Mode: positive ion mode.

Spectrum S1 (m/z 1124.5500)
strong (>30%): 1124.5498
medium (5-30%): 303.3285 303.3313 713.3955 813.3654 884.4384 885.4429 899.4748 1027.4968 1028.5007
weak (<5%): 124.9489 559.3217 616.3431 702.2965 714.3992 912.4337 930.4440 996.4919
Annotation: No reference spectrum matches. Formula: undetermined. Observed at 12.7 min.

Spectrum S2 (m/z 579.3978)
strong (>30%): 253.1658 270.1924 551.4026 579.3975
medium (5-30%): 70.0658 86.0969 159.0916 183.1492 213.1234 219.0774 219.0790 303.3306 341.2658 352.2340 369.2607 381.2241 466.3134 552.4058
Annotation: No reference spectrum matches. Formula: undetermined. By mass alone: 86.0969 C5H12N+, 70.0658 C4H8N+. Observed at 13.4 min.

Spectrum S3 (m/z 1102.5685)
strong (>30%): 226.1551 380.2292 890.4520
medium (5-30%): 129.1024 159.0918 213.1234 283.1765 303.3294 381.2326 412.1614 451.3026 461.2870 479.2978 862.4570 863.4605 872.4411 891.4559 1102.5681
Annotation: Ion C53H76N13O13+, likely [M+H]+ of C53H75N13O13; structure open. Estimated probability 0.90. Observed at 13.5 min.
Fragment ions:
m/z 129.1024 C6H13N2O+
m/z 159.0918 C10H11N2+
m/z 213.1234 C10H17N2O3+
m/z 226.1551 C11H20N3O2+
m/z 283.1765 C12H27O7+
m/z 380.2292 C17H34NO8+
m/z 412.1614 C19H26NO9+
m/z 479.2978 C22H43N2O9+
m/z 890.4520 C38H60N13O12+
m/z 1102.5681 C53H76N13O13+ (precursor)

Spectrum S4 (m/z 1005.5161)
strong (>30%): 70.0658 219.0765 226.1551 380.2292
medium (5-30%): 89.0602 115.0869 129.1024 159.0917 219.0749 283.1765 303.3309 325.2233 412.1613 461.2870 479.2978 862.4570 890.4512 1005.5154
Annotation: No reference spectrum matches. Formula: undetermined. By mass alone: 129.1024 C6H13N2O+, 115.0869 C5H11N2O+, 89.0602 C4H9O2+, 70.0658 C4H8N+. Observed at 13.8 min.

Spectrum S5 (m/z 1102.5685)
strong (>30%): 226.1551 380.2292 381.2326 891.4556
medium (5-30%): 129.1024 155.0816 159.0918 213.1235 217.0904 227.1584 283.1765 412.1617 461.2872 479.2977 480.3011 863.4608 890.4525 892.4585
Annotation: Ion C53H76N13O13+, likely [M+H]+ of C53H75N13O13; structure open. Estimated probability 0.87. Observed at 14.6 min.
Fragment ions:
m/z 129.1024 C6H13N2O+
m/z 155.0816 C7H11N2O2+
m/z 159.0918 C10H11N2+
m/z 213.1235 C10H17N2O3+
m/z 226.1551 C11H20N3O2+
m/z 283.1765 C12H27O7+
m/z 380.2292 C17H34NO8+
m/z 381.2326 C11H29N10O5+
m/z 412.1617 C19H26NO9+
m/z 461.2872 C22H41N2O8+

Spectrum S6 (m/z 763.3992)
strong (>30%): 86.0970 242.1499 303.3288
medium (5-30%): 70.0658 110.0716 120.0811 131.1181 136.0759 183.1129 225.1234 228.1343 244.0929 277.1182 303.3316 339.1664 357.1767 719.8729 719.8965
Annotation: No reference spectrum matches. Formula: undetermined. By mass alone: 136.0759 C8H10NO+, 131.1181 C6H15N2O+, 120.0811 C8H10N+, 110.0716 C5H8N3+, 86.0970 C5H12N+, 70.0658 C4H8N+. Observed at 14.6 min.

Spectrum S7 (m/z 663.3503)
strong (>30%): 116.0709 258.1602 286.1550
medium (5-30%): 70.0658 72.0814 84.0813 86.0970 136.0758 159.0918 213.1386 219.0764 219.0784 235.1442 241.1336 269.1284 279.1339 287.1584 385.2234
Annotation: Best ion formula, uncertain: C35H47N6O7+. Estimated probability 0.74. Observed at 14.7 min.
Fragment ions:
m/z 70.0658 C4H8N+
m/z 72.0814 C4H10N+
m/z 84.0813 C5H10N+
m/z 86.0970 C5H12N+
m/z 116.0709 C5H10NO2+
m/z 136.0758 C8H10NO+
m/z 159.0918 C10H11N2+
m/z 213.1386 C14H17N2+
m/z 219.0764 C11H11N2O3+
m/z 235.1442 C13H19N2O2+
m/z 241.1336 C15H17N2O+
m/z 258.1602 C15H20N3O+
m/z 279.1339 C12H17N5O3+•
m/z 286.1550 C14H18N6O+•
m/z 385.2234 C20H33O7+

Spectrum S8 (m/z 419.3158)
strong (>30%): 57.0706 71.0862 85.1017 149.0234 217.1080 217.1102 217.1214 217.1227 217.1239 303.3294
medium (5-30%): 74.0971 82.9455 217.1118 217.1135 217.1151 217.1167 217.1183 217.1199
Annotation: Ion C26H43O4+, likely [M+H]+ of C26H42O4; structure open. Likely class: Benzene and substituted derivatives. Estimated probability 0.88. Observed at 14.8 min.
Fragment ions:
m/z 57.0706 C4H9+
m/z 71.0862 C5H11+
m/z 85.1017 C6H13+
m/z 149.0234 C8H5O3+
m/z 217.1227 C14H17O2+
m/z 217.1239 C14H17O2+
Structure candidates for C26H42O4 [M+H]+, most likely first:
Maxacalcitol, C=C1C(=CC=C2CCCC3(C)C2CCC3C(C)OCCC(C)(C)O)CC(O)CC1O, p=25%
Diisononyl phthalate, CC(C)CCCCCCOC(=O)c1ccccc1C(=O)OCCCCCCC(C)C, p=10%
Octyl decyl phthalate, CCCCCCCCCCOC(=O)c1ccccc1C(=O)OCCCCCCCC, p=6%
Dinonyl phthalate, CCCCCCCCCOC(=O)c1ccccc1C(=O)OCCCCCCCCC, p=3%
other, p=56%

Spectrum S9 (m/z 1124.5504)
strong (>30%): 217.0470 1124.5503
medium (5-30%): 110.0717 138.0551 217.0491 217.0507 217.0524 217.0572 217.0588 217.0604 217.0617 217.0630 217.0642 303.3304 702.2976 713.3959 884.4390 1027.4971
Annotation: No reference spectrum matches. Formula: undetermined. By mass alone: 138.0551 C7H8NO2+, 110.0717 C5H8N3+. Observed at 14.8 min.

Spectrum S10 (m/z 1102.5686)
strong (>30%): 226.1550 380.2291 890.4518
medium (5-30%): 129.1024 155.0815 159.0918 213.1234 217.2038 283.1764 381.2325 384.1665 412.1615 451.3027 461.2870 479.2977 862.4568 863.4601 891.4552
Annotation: Ion C53H76N13O13+, likely [M+H]+ of C53H75N13O13; structure open. Estimated probability 0.89. Observed at 15.1 min.
Fragment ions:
m/z 129.1024 C6H13N2O+
m/z 155.0815 C7H11N2O2+
m/z 159.0918 C10H11N2+
m/z 213.1234 C10H17N2O3+
m/z 217.2038 C10H25N4O+
m/z 226.1550 C11H20N3O2+
m/z 283.1764 C12H27O7+
m/z 380.2291 C17H34NO8+
m/z 384.1665 C18H26NO8+
m/z 412.1615 C19H26NO9+
m/z 451.3027 C21H43N2O8+
m/z 890.4518 C38H60N13O12+

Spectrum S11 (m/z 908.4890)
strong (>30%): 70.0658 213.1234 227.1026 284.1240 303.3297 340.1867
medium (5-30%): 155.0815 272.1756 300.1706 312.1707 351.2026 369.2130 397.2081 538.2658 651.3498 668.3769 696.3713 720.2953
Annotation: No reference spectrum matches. Formula: undetermined. By mass alone: 70.0658 C4H8N+. Observed at 15.2 min.

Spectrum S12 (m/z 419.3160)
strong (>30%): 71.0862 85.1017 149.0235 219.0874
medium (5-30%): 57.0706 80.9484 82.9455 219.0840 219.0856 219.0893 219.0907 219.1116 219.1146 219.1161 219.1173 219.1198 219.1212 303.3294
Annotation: Ion C26H43O4+, likely [M+H]+ of C26H42O4; structure open. Likely class: Benzene and substituted derivatives. Estimated probability 0.90. Observed at 15.5 min.
Fragment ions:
m/z 57.0706 C4H9+
m/z 71.0862 C5H11+
m/z 85.1017 C6H13+
m/z 149.0235 C8H5O3+
m/z 219.1173 C17H15+
Structure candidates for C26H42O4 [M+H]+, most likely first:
Maxacalcitol, C=C1C(=CC=C2CCCC3(C)C2CCC3C(C)OCCC(C)(C)O)CC(O)CC1O, p=25%
Diisononyl phthalate, CC(C)CCCCCCOC(=O)c1ccccc1C(=O)OCCCCCCC(C)C, p=10%
Octyl decyl phthalate, CCCCCCCCCCOC(=O)c1ccccc1C(=O)OCCCCCCCC, p=5%
other, p=60%

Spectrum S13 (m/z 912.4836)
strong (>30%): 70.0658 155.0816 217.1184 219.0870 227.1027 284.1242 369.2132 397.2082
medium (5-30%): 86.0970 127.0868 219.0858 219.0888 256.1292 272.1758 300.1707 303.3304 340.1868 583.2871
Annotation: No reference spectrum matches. Formula: undetermined. By mass alone: 155.0816 C7H11N2O2+, 127.0868 C6H11N2O+, 86.0970 C5H12N+, 70.0658 C4H8N+. Observed at 15.7 min.

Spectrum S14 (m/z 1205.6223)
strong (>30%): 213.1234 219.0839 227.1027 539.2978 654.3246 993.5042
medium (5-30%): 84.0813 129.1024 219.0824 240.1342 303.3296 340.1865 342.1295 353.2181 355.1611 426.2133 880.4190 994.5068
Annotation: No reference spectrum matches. Formula: undetermined. By mass alone: 129.1024 C6H13N2O+, 84.0813 C5H10N+. Observed at 15.8 min.

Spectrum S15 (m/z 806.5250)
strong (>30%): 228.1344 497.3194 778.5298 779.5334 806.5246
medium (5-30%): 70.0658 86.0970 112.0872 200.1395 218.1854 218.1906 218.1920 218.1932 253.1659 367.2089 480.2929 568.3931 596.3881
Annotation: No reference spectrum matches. Formula: undetermined. By mass alone: 112.0872 C5H10N3+, 86.0970 C5H12N+, 70.0658 C4H8N+. Observed at 16.2 min.

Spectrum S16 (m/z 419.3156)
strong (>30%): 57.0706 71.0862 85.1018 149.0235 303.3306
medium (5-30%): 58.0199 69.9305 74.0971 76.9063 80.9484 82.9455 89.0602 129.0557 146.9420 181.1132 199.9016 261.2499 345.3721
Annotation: Best ion formula, uncertain: C26H43O4+. This spectrum alone may not be enough to confirm it. Estimated probability 0.81. Observed at 16.2 min.
Fragment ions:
m/z 57.0706 C4H9+
m/z 71.0862 C5H11+
m/z 85.1018 C6H13+
m/z 129.0557 C6H9O3+
m/z 149.0235 C8H5O3+

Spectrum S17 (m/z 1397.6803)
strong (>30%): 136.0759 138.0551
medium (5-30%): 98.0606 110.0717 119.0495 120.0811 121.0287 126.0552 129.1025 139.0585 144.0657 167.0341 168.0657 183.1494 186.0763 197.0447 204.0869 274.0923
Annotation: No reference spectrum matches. Formula: undetermined. By mass alone: 168.0657 C8H10NO3+, 144.0657 C6H10NO3+, 138.0551 C7H8NO2+, 136.0759 C8H10NO+, 129.1025 C6H13N2O+, 126.0552 C6H8NO2+, 120.0811 C8H10N+, 110.0717 C5H8N3+, 98.0606 C5H8NO+. Observed at 22.1 min.

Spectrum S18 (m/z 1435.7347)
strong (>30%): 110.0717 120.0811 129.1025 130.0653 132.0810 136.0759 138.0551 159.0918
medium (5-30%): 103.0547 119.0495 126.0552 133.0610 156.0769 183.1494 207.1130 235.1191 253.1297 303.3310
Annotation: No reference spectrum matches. Formula: undetermined. By mass alone: 159.0918 C10H11N2+, 156.0769 C6H10N3O2+, 138.0551 C7H8NO2+, 136.0759 C8H10NO+, 132.0810 C9H10N+, 130.0653 C9H8N+, 129.1025 C6H13N2O+, 126.0552 C6H8NO2+, 120.0811 C8H10N+, 110.0717 C5H8N3+, 103.0547 C8H7+. Observed at 22.7 min.

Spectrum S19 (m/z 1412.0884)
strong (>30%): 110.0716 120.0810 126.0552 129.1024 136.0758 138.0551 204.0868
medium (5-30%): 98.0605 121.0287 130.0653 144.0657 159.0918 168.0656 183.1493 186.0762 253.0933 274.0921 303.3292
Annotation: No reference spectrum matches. Formula: undetermined. By mass alone: 168.0656 C8H10NO3+, 159.0918 C10H11N2+, 144.0657 C6H10NO3+, 138.0551 C7H8NO2+, 136.0758 C8H10NO+, 130.0653 C9H8N+, 129.1024 C6H13N2O+, 126.0552 C6H8NO2+, 120.0810 C8H10N+, 110.0716 C5H8N3+, 98.0605 C5H8NO+. Observed at 23.1 min.

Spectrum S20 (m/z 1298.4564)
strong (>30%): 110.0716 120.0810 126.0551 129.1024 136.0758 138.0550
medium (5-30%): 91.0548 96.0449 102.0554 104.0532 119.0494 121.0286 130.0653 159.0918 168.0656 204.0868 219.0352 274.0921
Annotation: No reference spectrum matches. Formula: undetermined. By mass alone: 168.0656 C8H10NO3+, 159.0918 C10H11N2+, 138.0550 C7H8NO2+, 136.0758 C8H10NO+, 130.0653 C9H8N+, 129.1024 C6H13N2O+, 126.0551 C6H8NO2+, 120.0810 C8H10N+, 110.0716 C5H8N3+, 102.0554 C4H8NO2+, 96.0449 C5H6NO+, 91.0548 C7H7+. Observed at 23.4 min.

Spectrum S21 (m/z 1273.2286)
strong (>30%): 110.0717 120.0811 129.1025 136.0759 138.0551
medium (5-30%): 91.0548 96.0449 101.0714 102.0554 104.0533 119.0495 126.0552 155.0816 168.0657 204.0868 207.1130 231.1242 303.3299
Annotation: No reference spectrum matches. Formula: undetermined. By mass alone: 168.0657 C8H10NO3+, 155.0816 C7H11N2O2+, 138.0551 C7H8NO2+, 136.0759 C8H10NO+, 129.1025 C6H13N2O+, 126.0552 C6H8NO2+, 120.0811 C8H10N+, 110.0717 C5H8N3+, 102.0554 C4H8NO2+, 101.0714 C4H9N2O+, 96.0449 C5H6NO+, 91.0548 C7H7+. Observed at 24.9 min.

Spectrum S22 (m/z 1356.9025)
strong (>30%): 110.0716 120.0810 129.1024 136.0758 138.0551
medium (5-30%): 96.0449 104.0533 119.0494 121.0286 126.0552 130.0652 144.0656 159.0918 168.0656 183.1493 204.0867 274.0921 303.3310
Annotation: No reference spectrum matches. Formula: undetermined. By mass alone: 159.0918 C10H11N2+, 144.0656 C6H10NO3+, 138.0551 C7H8NO2+, 136.0758 C8H10NO+, 130.0652 C9H8N+, 129.1024 C6H13N2O+, 126.0552 C6H8NO2+, 120.0810 C8H10N+, 110.0716 C5H8N3+, 96.0449 C5H6NO+. Observed at 25.3 min.

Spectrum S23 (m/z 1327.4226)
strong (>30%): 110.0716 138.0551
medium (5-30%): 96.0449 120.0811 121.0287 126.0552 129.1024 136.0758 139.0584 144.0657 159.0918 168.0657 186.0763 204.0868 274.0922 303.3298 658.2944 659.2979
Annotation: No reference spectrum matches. Formula: undetermined. By mass alone: 168.0657 C8H10NO3+, 159.0918 C10H11N2+, 144.0657 C6H10NO3+, 138.0551 C7H8NO2+, 136.0758 C8H10NO+, 129.1024 C6H13N2O+, 126.0552 C6H8NO2+, 120.0811 C8H10N+, 110.0716 C5H8N3+, 96.0449 C5H6NO+. Observed at 28.0 min.

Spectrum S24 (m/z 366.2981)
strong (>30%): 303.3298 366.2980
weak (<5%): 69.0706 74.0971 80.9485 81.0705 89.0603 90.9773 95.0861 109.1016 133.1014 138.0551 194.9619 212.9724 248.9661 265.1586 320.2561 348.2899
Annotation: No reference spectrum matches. Formula: undetermined. By mass alone: 109.1016 C8H13+, 95.0861 C7H11+, 74.0971 C4H12N+. Observed at 30.2 min.

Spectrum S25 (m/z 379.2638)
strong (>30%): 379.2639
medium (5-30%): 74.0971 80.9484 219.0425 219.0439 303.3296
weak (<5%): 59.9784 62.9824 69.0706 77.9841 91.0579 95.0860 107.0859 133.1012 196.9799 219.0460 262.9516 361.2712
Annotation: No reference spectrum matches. Formula: undetermined. By mass alone: 133.1012 C10H13+, 107.0859 C8H11+, 95.0860 C7H11+, 74.0971 C4H12N+, 69.0706 C5H9+. Observed at 30.4 min.

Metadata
Source: Vipera
Mass spectrometer: Q Exactive HF
Study design: Top-down proteomics of venoms from twelve Turkish viper species. Each venom was analysed native and after reduction with TCEP to characterise venom proteoforms including disulfide-bonded ones.
Preparation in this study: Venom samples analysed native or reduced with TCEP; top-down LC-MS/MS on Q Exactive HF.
Treatment: native (not reduced)
Material: venom
Data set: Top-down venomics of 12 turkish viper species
Tags: Venom, Top-down proteomics, Top-down venomics
MassIVE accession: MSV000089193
